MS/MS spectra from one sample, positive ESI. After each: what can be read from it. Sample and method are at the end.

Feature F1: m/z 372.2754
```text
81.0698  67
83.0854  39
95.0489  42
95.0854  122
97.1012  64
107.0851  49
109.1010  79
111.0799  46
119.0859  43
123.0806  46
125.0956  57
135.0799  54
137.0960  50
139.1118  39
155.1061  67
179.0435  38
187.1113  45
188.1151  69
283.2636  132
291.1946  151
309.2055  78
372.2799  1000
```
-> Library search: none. Formula candidates: C20H38NO5+ (95% of fragment height). Low-mass fragments fit 139.1118 C9H15O+, 137.0960 C9H13O+, 119.0859 C9H11+, 109.1010 C8H13+, 107.0851 C8H11+, 97.1012 C7H13+, 95.0854 C7H11+, 83.0854 C6H11+, 81.0698 C6H9+. tR 373 s.

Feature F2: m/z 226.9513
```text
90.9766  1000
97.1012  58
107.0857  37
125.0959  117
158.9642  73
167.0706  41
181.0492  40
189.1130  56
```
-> Likely salt cluster ion: C3HO4F3Na3+. tR 584 s.

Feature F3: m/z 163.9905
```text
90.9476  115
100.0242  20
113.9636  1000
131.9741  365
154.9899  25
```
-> Reads as inorganic or metal-containing ion. tR 587 s.

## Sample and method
Source given for the study: Homo sapiens
MS platform: Q Exactive
Setting: house
Material: surface swab
Extract: ethanol
Study: Homechem LCMS data
Tags: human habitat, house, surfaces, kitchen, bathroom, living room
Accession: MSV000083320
